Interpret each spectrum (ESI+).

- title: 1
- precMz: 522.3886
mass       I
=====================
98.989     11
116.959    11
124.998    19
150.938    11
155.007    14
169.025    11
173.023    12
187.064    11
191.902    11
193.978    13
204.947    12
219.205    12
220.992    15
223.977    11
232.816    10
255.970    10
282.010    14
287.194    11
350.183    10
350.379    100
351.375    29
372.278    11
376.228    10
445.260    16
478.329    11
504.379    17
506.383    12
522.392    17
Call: The ion is C27H57NO6P+. A better scan would help confirm this. Elutes at 11.1 min.

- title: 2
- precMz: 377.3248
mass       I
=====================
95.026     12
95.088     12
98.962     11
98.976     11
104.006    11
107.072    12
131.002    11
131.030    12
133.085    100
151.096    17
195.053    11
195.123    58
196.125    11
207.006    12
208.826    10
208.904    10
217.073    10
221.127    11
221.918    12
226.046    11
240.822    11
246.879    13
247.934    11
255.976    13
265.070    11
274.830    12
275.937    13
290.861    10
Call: Ion formula probably C21H45O5+. Much of the strong signal is not assigned to this ion. Elutes at 10.1 min.

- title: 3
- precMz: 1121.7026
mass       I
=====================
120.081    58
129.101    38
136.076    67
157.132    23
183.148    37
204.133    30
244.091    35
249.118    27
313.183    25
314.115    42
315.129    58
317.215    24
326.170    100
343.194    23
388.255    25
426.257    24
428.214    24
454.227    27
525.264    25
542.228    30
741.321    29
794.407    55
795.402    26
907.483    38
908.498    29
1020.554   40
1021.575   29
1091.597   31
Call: Low-mass fragments fit 120.081 C8H10N+. No formula scored well. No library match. Elutes at 7.6 min.

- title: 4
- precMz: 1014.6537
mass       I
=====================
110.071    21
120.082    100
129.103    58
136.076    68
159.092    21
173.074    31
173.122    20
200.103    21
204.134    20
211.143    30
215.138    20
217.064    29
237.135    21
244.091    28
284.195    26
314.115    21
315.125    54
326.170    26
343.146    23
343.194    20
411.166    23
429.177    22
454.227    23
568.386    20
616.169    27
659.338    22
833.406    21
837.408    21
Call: Low-mass fragments fit 120.082 C8H10N+. No formula scored well. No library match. Elutes at 7.6 min.

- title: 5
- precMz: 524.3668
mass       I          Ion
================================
98.986     10         H4O4P+
104.109    14
107.087    10         C8H11+
117.995    10
131.004    11
133.085    11
138.031    9          C3H9NO3P+
155.008    12
163.150    10         C12H19+
174.789    10
184.074    100        C5H15NO4P+
185.075    9
186.971    9
204.981    9
248.910    9
257.019    10
258.117    9
262.133    13
265.255    9          C18H33O+
311.787    11
319.922    10
339.291    22         C21H39O3+
341.305    40         C21H41O3+
420.828    9
448.537    11
506.364    11         C26H53NO6P+ (H2O lost)
522.369    12
524.374    26
Call: Ion formula probably C26H55NO7P+. Confidence 0.56. Elutes at 10.1 min.

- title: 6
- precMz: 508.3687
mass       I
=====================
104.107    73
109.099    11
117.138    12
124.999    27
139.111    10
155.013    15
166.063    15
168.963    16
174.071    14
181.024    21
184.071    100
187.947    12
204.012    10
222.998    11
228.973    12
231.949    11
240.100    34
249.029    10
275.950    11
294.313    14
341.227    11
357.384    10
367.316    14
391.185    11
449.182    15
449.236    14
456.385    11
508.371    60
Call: Low-mass fragments fit 117.138 C6H17N2+, 104.107 C5H14NO+. No formula scored well. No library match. Elutes at 9.6 min.

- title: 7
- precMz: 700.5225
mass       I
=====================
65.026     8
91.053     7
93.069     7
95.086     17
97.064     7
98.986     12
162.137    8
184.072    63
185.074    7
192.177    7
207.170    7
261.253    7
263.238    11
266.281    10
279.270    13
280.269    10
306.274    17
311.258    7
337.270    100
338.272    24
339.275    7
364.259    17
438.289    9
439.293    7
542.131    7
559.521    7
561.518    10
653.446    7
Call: Ion formula probably C39H75NO7P+. Elutes at 13.3 min.

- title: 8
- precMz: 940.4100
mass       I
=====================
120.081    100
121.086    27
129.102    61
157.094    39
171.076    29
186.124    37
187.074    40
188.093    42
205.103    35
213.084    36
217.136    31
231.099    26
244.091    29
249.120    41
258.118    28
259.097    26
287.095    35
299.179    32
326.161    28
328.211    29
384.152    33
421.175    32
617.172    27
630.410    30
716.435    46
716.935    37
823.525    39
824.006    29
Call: Low-mass fragments fit 120.081 C8H10N+. No formula scored well. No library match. Elutes at 7.5 min.

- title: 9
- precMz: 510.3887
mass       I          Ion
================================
104.108    100        C5H14NO+
125.002    18
125.094    9
155.011    12         C3H8O5P+
166.060    20
184.074    92         C5H15NO4P+
210.110    9
223.959    8
244.950    9
284.955    9
320.213    9
321.075    10
329.027    8
333.929    8
340.104    8
367.318    13
368.321    23
385.182    8
396.077    8
401.921    10
443.211    8
449.152    8
449.227    19
463.202    9
464.199    8
507.316    13
508.321    9
510.390    50         C26H57NO6P+ (precursor)
Call: C26H57NO6P+; most likely C26H56NO6P as [M+H]+. No structure assigned. Class: Glycerophospholipids. Confidence 0.71. Elutes at 9.6 min.

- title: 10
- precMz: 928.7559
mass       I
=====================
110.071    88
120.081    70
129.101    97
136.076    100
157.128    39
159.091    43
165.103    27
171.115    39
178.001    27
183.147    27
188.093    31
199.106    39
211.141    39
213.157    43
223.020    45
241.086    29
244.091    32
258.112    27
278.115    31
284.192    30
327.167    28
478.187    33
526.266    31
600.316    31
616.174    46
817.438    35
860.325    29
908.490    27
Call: Low-mass fragments fit 120.081 C8H10N+. No formula scored well. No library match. Elutes at 7.4 min.

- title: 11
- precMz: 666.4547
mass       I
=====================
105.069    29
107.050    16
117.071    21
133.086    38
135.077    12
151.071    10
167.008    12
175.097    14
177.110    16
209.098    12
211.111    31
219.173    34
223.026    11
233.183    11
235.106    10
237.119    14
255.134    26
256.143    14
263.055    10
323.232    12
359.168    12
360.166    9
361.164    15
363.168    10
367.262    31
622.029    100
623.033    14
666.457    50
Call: Low-mass fragments fit 117.071 C9H9+. No formula scored well. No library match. Elutes at 10.9 min.

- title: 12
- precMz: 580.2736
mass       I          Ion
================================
130.051    24         C5H8NO3+
131.045    23         C4H7N2O3+
138.033    17
140.013    17
144.076    16         C5H10N3O2+
162.004    53
173.812    18
177.033    100
185.036    21
189.996    21
190.946    16         C5H3O4S2+
221.142    16
231.050    16
243.032    24
271.918    17
289.057    19         C12H17O4S2+
302.956    16
334.278    17         C18H40NO2S+
348.199    57         C20H30NO2S+
385.053    16
407.961    16
451.228    50
452.230    16
464.083    17
505.237    43         C23H41N2O6S2+ (C2H5NO2 lost)
506.245    19
513.786    19
555.286    17
Call: Ion formula probably C25H46N3O8S2+. A better scan would help confirm this. Confidence 0.57. Elutes at 8.2 min.

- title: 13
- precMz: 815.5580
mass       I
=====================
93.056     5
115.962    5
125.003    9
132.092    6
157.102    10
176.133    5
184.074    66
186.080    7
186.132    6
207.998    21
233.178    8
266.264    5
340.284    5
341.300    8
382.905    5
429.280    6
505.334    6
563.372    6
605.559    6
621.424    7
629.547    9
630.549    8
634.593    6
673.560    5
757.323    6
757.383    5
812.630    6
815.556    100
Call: Low-mass fragments fit 157.102 C12H13+. No formula scored well. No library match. Elutes at 12.8 min.

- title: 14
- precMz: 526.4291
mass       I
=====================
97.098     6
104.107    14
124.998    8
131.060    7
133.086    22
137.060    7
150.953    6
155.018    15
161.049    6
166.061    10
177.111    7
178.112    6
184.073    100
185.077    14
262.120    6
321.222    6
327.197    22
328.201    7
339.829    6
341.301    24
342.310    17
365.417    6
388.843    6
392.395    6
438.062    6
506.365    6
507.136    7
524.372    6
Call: Low-mass fragments fit 104.107 C5H14NO+. No formula scored well. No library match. Elutes at 9.9 min.

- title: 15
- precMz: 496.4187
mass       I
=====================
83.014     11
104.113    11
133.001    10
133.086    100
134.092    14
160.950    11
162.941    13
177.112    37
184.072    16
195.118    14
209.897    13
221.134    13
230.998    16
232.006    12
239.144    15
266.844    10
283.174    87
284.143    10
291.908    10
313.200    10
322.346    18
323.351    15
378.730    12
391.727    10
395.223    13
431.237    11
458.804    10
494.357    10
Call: Ion formula probably C26H58NO7+. Elutes at 10.5 min.

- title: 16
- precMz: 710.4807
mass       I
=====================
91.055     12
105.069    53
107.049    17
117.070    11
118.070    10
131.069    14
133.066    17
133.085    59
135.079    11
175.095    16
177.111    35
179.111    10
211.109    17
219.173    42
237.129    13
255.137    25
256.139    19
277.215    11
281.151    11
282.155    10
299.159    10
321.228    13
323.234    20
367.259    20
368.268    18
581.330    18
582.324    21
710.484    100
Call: Low-mass fragments fit 117.070 C9H9+, 91.055 C7H7+. No formula scored well. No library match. Elutes at 10.8 min.

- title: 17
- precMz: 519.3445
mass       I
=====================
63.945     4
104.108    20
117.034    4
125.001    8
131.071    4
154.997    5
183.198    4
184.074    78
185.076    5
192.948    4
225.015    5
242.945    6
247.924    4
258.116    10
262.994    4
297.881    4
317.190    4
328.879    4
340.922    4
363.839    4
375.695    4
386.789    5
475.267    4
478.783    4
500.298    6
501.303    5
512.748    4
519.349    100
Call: Low-mass fragments fit 104.108 C5H14NO+. Tentative formulas, best first: C26H51N2O6S+ 0.14. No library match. Elutes at 8.1 min.

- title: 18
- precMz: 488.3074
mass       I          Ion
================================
120.965    9
136.929    11
150.943    9
154.948    8
157.887    7
176.993    31         C3H7NaO5P+
192.956    12
195.004    15
210.969    8
230.998    7
240.090    8
270.924    7
308.937    12
312.327    12         C20H42NO+
339.220    9
354.962    9
361.925    8
365.143    8
365.305    11         C21H42NaO3+
368.971    8
428.714    7
445.267    100        C21H43NaO6P+ (C2H5N lost)
446.265    15         C20H42NNaO6P+ (C3H6 lost)
447.269    11
448.296    10
461.231    11
486.336    10
488.308    7          C23H48NNaO6P+ (precursor)
Call: Probably LPE O-18:1, C23H48NO6P, as [M+Na]+. A better scan would help confirm this. Confidence 0.71. Elutes at 9.6 min.

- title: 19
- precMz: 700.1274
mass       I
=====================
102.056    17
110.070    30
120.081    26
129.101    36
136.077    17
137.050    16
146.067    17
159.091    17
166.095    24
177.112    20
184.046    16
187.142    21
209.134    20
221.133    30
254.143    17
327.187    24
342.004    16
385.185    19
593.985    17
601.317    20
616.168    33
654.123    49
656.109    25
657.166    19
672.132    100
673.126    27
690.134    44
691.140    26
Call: Losses from the precursor: CH2O2 to 654.123. Low-mass fragments fit 136.077 C8H10NO+, 102.056 C4H8NO2+. No formula scored well. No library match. Elutes at 7.3 min.

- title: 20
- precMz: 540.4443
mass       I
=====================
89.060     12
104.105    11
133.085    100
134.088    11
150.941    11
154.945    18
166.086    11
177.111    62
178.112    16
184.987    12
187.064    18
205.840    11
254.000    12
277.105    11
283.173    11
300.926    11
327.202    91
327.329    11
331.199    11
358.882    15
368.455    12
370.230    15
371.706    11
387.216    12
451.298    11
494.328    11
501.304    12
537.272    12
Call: C28H62NO8+; most likely C28H58O8 as [M+NH4]+. No structure assigned. Elutes at 10.4 min.

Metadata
Organism: Homo sapiens
Acquired on: maXis
Preparation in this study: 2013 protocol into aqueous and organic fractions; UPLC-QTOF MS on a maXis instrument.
Material: gastrointestinal mucosal biopsy or stool
Method: aqueous extract, maXis
Project: Human dataset
